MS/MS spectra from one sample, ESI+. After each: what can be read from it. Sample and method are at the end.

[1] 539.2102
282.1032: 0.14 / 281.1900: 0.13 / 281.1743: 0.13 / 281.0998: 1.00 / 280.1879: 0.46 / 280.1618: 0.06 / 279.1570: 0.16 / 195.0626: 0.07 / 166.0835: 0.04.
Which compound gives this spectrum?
Best ion formula, uncertain: C24H36NaO12+. (p = 0.82). tR 7.1 min.
Peak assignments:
  195.0626 C8H12NaO4+
  279.1570 C14H24NaO4+
  281.0998 C12H18NaO6+
  281.1743 C16H25O4+

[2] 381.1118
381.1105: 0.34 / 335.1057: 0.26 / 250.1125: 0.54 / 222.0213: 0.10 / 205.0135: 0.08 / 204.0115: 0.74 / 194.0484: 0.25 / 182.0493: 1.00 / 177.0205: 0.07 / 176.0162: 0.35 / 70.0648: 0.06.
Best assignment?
Losses from the precursor: CH2O2 to 335.1057. By mass alone: 70.0648 C4H8N+. tR 7.5 min.

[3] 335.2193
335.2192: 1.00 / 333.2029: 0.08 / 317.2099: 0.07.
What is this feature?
The ion is C18H32NaO4+. This ion alone may not settle the call. tR 8.9 min.

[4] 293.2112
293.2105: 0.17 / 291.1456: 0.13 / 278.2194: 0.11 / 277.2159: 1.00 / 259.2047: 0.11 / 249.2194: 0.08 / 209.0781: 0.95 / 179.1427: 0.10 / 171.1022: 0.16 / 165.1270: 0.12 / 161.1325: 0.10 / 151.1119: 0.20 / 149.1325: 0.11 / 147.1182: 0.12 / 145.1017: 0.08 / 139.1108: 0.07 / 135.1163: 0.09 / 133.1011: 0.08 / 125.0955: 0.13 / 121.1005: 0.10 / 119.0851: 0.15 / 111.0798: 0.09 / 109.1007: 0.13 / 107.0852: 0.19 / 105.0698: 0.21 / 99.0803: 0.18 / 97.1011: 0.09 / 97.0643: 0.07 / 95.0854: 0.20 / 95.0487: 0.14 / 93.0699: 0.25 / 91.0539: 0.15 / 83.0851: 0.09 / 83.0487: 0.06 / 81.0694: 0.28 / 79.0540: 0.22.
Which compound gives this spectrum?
The ion is C18H29O3+. (p = 1.00). tR 7.8 min.
Peak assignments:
  79.0540 C6H7+
  81.0694 C6H9+
  83.0487 C5H7O+
  83.0851 C6H11+
  91.0539 C7H7+
  93.0699 C7H9+
  95.0487 C6H7O+ (C12H22O2 lost)
  95.0854 C7H11+ (C11H18O3 lost)
  97.0643 C6H9O+ (C12H20O2 lost)
  97.1011 C7H13+ (C11H16O3 lost)
  99.0803 C6H11O+ (C12H18O2 lost)
  105.0698 C8H9+ (C10H20O3 lost)
  107.0852 C8H11+ (C10H18O3 lost)
  109.1007 C8H13+ (C10H16O3 lost)
  111.0798 C7H11O+ (C11H18O2 lost)
  119.0851 C9H11+ (C9H18O3 lost)
  121.1005 C9H13+ (C9H16O3 lost)
  125.0955 C8H13O+ (C10H16O2 lost)
  133.1011 C10H13+ (C8H16O3 lost)
  135.1163 C10H15+ (C8H14O3 lost)
  139.1108 C9H15O+ (C9H14O2 lost)
  145.1017 C11H13+ (C7H16O3 lost)
  149.1325 C11H17+ (C7H12O3 lost)
  151.1119 C10H15O+ (C8H14O2 lost)
  161.1325 C12H17+ (C6H12O3 lost)
  165.1270 C11H17O+ (C7H12O2 lost)
  171.1022 C9H15O3+ (C9H14 lost)
  179.1427 C12H19O+ (C6H10O2 lost)
  293.2105 precursor

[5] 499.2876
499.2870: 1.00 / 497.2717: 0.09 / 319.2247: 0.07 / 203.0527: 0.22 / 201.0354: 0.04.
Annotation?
Best ion formula, uncertain: C24H44NaO9+. Class: Fatty Acyls. (p = 0.90). tR 7.5 min.
Peak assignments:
  203.0527 C6H12NaO6+
  319.2247 C18H32NaO3+ (C6H12O6 lost)
  499.2870 precursor

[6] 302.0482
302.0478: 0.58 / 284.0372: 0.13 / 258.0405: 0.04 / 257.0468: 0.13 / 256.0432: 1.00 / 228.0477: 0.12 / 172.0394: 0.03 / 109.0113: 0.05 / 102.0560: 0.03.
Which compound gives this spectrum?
Losses from the precursor: H2O to 284.0372, CH2O2 to 256.0432, C2H2O3 to 228.0477. Tentative formulas, best first: C9H13NNaO9+ 0.54; C15H12NO4S+ 0.45. If right, neutral C9H13NO9, [M+Na]+. Under C9H13NNaO9+: fragment formulas: 284.0372 C9H11NNaO8+, 256.0432 C8H11NNaO7+, 228.0477 C7H11NNaO6+. tR 6.3 min.

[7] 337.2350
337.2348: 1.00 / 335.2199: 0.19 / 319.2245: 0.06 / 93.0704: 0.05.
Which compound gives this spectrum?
Best ion formula, uncertain: C18H34NaO4+. tR 8.7 min.

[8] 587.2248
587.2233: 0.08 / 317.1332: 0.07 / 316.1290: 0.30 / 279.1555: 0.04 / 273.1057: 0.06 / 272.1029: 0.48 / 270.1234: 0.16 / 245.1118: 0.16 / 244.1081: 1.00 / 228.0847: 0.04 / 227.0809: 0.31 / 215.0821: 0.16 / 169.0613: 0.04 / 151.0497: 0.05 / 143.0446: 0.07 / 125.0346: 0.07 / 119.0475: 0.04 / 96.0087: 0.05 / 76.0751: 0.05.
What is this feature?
By mass alone: 151.0497 C7H7N2O2+, 143.0446 C5H7N2O3+, 125.0346 C5H5N2O2+. tR 7.5 min.

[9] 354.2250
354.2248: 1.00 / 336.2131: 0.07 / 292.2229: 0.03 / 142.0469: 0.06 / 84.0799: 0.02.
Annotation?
Best ion formula, uncertain: C17H33NNaO5+. tR 7.2 min.

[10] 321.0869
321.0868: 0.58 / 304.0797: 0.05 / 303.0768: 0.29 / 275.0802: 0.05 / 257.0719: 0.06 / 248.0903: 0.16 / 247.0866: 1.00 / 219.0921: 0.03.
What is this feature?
Likely formula C18H12N2O4 ([M+H]+, ion C18H13N2O4+). (p = 0.73). tR 7.5 min.
Peak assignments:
  247.0866 C16H11N2O+ (C2H2O3 lost)
  303.0768 C18H11N2O3+ (H2O lost)
  321.0868 precursor

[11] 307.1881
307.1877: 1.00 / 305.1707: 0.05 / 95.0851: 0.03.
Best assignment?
Best ion formula, uncertain: C16H28NaO4+. A better scan would help confirm this. tR 8.3 min.

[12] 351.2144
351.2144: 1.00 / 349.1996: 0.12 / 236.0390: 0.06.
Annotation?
Best ion formula, uncertain: C18H32NaO5+. This ion alone may not settle the call. tR 7.5 min.

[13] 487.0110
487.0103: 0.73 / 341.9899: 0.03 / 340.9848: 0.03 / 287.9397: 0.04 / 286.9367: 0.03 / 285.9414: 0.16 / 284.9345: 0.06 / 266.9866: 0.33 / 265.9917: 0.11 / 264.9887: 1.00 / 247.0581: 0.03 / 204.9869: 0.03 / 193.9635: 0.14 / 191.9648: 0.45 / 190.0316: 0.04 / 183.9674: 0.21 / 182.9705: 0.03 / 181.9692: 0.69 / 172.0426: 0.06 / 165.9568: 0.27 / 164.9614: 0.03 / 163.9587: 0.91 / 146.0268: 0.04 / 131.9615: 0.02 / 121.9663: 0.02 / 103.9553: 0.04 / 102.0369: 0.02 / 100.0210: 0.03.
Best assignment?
Likely inorganic or metal-containing ion. (p = 0.80). tR 7.3 min.

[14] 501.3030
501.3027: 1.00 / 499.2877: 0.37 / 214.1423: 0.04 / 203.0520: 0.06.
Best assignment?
The ion is C24H46NaO9+. This ion alone may not settle the call. tR 8.1 min.

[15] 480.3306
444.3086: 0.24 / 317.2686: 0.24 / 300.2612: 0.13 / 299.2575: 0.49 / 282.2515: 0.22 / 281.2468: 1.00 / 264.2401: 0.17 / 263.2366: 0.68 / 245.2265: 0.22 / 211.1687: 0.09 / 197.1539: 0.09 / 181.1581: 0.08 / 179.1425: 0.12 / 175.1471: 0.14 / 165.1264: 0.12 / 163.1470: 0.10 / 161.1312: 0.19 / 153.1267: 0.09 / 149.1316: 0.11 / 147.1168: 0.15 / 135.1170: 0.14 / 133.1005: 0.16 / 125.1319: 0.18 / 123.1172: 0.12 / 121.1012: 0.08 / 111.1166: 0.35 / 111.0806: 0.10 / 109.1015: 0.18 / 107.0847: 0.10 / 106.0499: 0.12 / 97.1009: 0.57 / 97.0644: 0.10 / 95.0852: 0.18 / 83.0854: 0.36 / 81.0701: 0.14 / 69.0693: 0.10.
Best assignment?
Losses from the precursor: 2 H2O to 444.3086. By mass alone: 147.1168 C11H15+, 135.1170 C10H15+, 125.1319 C9H17+, 121.1012 C9H13+, 111.1166 C8H15+, 111.0806 C7H11O+, 109.1015 C8H13+, 106.0499 C3H8NO3+, 97.1009 C7H13+, 97.0644 C6H9O+, 95.0852 C7H11+, 83.0854 C6H11+, 81.0701 C6H9+, 69.0693 C5H9+. Tentative formulas, best first: C27H46NO6+ 0.14. tR 7.9 min.

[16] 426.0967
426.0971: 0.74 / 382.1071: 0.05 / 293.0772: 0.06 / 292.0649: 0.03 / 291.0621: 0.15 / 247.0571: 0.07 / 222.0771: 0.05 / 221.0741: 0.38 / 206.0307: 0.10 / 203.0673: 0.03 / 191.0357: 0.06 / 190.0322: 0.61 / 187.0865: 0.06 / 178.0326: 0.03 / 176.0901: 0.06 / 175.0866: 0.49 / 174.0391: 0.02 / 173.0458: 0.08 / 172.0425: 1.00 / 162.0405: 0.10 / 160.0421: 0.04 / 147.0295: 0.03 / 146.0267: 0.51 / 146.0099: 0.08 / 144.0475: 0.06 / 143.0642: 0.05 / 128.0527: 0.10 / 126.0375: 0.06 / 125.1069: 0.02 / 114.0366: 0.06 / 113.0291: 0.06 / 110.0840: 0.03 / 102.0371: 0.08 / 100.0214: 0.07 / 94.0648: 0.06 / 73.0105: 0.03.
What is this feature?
Likely formula C18H23N3O3S3 ([M+H]+, ion C18H24N3O3S3+). (p = 0.77). tR 8.4 min.
Peak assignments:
  94.0648 C6H8N+
  100.0214 C4H6NS+
  102.0371 C4H8NS+
  114.0366 C5H8NS+
  126.0375 C6H8NS+
  128.0527 C6H10NS+
  143.0642 C6H11N2S+
  144.0475 C6H10NOS+
  146.0099 C5H8NS2+
  146.0267 C5H8NO2S+
  162.0405 C6H12NS2+
  172.0425 C7H10NO2S+
  175.0866 C10H11N2O+
  187.0865 C11H11N2O+
  190.0322 C10H8NOS+
  206.0307 C7H12NO2S2+
  221.0741 C11H13N2OS+
  291.0621 C14H15N2OS2+ (C4H9NO2S lost)
  293.0772 C14H17N2OS2+ (C4H7NO2S lost)
  382.1071 C17H24N3OS3+ (CO2 lost)
  426.0971 precursor
Structure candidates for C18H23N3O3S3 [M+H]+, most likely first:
  CN1C(C(=O)O)CSC1C1CSC(C2CSC(c3ccccc3O)=N2)N1C (in silico): 0.15
  none of these: 0.85

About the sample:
Sample origin: Burkholderia cenocepacia
Acquired on: impact II
This injection: genotype: hmgA mutant (pyomelanin-producing); method: positive mode, impact II; medium: synthetic CF sputum medium (SCFM2); strain: K56-2
Title: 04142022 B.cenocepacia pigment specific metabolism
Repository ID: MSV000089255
